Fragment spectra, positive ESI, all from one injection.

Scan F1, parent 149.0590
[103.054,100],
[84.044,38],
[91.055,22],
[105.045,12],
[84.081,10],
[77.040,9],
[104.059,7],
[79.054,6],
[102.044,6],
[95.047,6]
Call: Losses from the precursor: CH2O2 to 103.054. Small ions: 84.081 C5H10N+. Eluted at 32 s.

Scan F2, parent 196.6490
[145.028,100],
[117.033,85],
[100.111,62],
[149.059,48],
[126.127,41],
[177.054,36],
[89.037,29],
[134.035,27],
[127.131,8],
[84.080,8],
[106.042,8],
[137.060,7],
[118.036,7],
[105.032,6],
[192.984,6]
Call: Not annotated. Eluted at 70 s.

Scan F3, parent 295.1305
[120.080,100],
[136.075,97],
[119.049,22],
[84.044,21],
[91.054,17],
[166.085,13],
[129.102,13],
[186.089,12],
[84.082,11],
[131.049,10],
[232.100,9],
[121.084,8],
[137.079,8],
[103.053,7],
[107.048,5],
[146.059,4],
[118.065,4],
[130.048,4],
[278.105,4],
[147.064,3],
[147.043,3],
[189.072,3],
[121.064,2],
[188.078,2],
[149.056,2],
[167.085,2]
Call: Likely Glutamylphenylalanine, NC(CCC(=O)NC(Cc1ccccc1)C(=O)O)C(=O)O (C14H18N2O5, [M+H]+). This scan alone may not settle the call. Estimated probability 0.88. Eluted at 86 s.
Chance of each structure for C14H18N2O5 [M+H]+: Glutamylphenylalanine, NC(CCC(=O)NC(Cc1ccccc1)C(=O)O)C(=O)O (0.88); something else (0.12)

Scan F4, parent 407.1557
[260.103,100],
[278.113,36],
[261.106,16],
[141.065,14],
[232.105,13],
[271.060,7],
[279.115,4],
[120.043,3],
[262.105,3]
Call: Tentative composition C18H23N4O7+. Class: Carboxylic acids and derivatives. Estimated probability 0.66. Eluted at 86 s.

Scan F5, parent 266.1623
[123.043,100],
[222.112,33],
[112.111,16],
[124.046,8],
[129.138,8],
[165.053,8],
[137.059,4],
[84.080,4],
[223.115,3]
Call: Small ions: 129.138 C7H17N2+, 112.111 C7H14N+. Eluted at 87 s.

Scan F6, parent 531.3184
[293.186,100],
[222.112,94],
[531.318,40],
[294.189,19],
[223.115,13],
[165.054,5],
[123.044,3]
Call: Main product ions: 222.112 C12H16NO3+, 165.054 C9H9O3+. Likely Kukoamine A, O=C(CCc1ccc(O)c(O)c1)NCCCNCCCCNCCCNC(=O)CCc1ccc(O)c(O)c1 (C28H42N4O6, [M+H]+). Class: Phenols. Estimated probability 0.80. Eluted at 89 s.
Chance of each structure for C28H42N4O6 [M+H]+: Kukoamine A, O=C(CCc1ccc(O)c(O)c1)NCCCNCCCCNCCCNC(=O)CCc1ccc(O)c(O)c1 (0.80); Kukoamine B, NCCCN(CCCCNCCCNC(=O)CCc1ccc(O)c(O)c1)C(=O)CCc1ccc(O)c(O)c1 (0.14); something else (0.06)

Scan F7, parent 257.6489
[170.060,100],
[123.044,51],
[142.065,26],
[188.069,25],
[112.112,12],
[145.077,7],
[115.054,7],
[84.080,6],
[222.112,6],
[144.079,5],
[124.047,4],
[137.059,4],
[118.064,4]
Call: No annotation. Eluted at 91 s.

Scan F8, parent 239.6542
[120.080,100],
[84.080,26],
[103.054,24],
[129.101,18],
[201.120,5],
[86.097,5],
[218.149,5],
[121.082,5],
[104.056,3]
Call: No annotation. Eluted at 104 s.

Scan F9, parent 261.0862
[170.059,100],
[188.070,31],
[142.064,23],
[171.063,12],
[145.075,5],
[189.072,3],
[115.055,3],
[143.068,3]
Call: Assigned ions: 188.070 C11H10NO2+, 170.059 C11H8NO+, 145.075 C9H9N2+, 142.064 C10H8N+. Tentatively O=C(O)C1Cc2c([nH]c3ccccc23)C(C(=O)O)N1 (C13H12N2O4, [M+H]+). Estimated probability 0.59. Eluted at 104 s.
Chance of each structure for C13H12N2O4 [M+H]+: O=C(O)C1Cc2c([nH]c3ccccc23)C(C(=O)O)N1 (0.59); something else (0.41)

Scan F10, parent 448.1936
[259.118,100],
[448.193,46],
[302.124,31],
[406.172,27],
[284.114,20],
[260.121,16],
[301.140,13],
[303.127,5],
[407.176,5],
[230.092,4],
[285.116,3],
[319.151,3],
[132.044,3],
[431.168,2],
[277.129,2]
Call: Fragment formulas: 406.172 C18H24N5O6+, 302.124 C14H16N5O3+. Tentatively NC1=NC2NCC(CNc3ccc(C(=O)NC(CCC(=O)O)C(=O)O)cc3)NC2C(=O)N1 (C19H25N7O6, [M+H]+). Estimated probability 0.59. Eluted at 109 s.
Chance of each structure for C19H25N7O6 [M+H]+: NC1=NC2NCC(CNc3ccc(C(=O)NC(CCC(=O)O)C(=O)O)cc3)NC2C(=O)N1 (0.59); something else (0.41)

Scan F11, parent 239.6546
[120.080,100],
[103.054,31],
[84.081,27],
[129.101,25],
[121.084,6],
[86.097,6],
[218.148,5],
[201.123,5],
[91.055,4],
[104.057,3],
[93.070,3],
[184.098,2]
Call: Unknown. Eluted at 109 s.

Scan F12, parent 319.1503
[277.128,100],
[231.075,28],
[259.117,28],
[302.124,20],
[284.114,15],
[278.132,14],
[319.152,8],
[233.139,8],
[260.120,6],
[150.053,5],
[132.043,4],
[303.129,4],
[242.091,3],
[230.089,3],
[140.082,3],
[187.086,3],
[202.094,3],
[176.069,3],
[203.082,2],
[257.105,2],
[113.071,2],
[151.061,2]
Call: Tentative composition C14H19N6O3+. This scan alone may not settle the call. Estimated probability 0.72. Eluted at 114 s.

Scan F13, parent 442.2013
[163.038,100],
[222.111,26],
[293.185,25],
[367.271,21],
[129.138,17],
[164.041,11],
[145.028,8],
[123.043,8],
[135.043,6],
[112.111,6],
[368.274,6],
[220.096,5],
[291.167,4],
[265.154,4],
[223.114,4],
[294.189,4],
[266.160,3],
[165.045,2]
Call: Small ions: 129.138 C7H17N2+, 112.111 C7H14N+. Eluted at 127 s.

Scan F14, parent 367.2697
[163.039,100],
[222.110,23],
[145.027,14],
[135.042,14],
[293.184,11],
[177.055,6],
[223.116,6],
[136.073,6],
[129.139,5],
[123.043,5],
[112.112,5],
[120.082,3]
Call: Tentatively NCCCNCCCCNCCCNC(=O)CCc1ccc(O)c(O)c1 (C19H34N4O3, [M+H]+). Estimated probability 0.68. Eluted at 127 s.
Chance of each structure for C19H34N4O3 [M+H]+: NCCCNCCCCNCCCNC(=O)CCc1ccc(O)c(O)c1 (0.68); something else (0.32)

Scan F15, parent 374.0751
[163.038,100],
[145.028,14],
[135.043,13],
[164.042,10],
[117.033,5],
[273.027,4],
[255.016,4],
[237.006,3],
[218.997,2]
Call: Tentative formulas, best first: C13H17N3O8P+, score 0.10. Eluted at 130 s.

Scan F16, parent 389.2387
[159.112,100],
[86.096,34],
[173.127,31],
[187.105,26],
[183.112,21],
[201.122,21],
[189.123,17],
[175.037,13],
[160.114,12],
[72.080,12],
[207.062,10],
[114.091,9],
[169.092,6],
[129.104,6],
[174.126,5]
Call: C17H33N4O6+; most likely C17H32N4O6 as [M+H]+. No structure assigned. Estimated probability 0.82. Eluted at 133 s.
Chance of each structure for C17H32N4O6 [M+H]+: CCC(C)C(NC(=O)C(N)CO)C(=O)NC(C(=O)NC(C)C(=O)O)C(C)C (0.10); CC(C)CC(N)C(=O)NC(CO)C(=O)NC(C(=O)NC(C)C(=O)O)C(C)C (in silico) (0.05); CCC(C)C(N)C(=O)NC(CO)C(=O)NC(C(=O)NC(C)C(=O)O)C(C)C (in silico) (0.03); something else (0.82)

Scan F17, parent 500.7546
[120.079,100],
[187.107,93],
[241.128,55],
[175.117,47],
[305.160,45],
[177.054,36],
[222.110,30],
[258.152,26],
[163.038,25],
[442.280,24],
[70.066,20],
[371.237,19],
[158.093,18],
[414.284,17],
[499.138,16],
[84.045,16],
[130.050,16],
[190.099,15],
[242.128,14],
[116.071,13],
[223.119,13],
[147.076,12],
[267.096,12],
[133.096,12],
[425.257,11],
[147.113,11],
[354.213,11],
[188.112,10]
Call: Small ions: 116.071 C5H10NO2+, 84.045 C4H6NO+, 70.066 C4H8N+. Often a marker: 84.045 (glutamate or glutamine fragment), 70.066 (proline immonium); isomers are possible. Eluted at 136 s.

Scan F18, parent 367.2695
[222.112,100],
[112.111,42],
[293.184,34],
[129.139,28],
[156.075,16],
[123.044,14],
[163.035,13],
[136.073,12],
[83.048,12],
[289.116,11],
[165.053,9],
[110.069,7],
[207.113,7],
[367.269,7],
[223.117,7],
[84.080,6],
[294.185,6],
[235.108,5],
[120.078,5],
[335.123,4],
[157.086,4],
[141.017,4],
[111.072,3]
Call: [M+H]+ of C19H34N4O3; a weak lead is NCCCNCCCCNCCCNC(=O)CCc1ccc(O)c(O)c1 or something close to it. Estimated probability 0.53. Eluted at 140 s.
Chance of each structure for C19H34N4O3 [M+H]+: NCCCNCCCCNCCCNC(=O)CCc1ccc(O)c(O)c1 (0.48); NCCCNCCCCN(CCCN)C(=O)CCc1ccc(O)c(O)c1 (0.05); something else (0.47)

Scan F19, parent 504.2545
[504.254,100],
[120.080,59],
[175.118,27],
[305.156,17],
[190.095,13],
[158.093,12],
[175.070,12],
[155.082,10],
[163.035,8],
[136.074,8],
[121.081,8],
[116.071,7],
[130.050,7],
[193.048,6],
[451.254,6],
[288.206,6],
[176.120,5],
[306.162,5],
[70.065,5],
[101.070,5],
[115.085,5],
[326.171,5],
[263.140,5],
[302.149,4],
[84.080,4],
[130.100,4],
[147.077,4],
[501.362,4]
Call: Main product ions: 288.206 C17H26N3O+, 190.095 C10H12N3O+, 175.118 C6H15N4O2+, 155.082 C7H11N2O2+, 130.050 C5H8NO3+, 116.071 C5H10NO2+. C23H34N7O6+; most likely C23H33N7O6 as [M+H]+. No structure assigned. Estimated probability 0.89. Eluted at 140 s.
Chance of each structure for C23H33N7O6 [M+H]+: CC(NC(=O)C1CCC(=O)N1)C(=O)NC(Cc1ccccc1)C(=O)NC(CCCNC(=N)N)C(=O)O (in silico) (0.22); something else (0.78)

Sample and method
Organism: Solanum tuberosum
Mass spectrometer: maXis
Preparation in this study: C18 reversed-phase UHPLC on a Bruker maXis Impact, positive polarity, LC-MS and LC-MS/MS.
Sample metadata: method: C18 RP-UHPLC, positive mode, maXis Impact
Title: Food potato 2018
MassIVE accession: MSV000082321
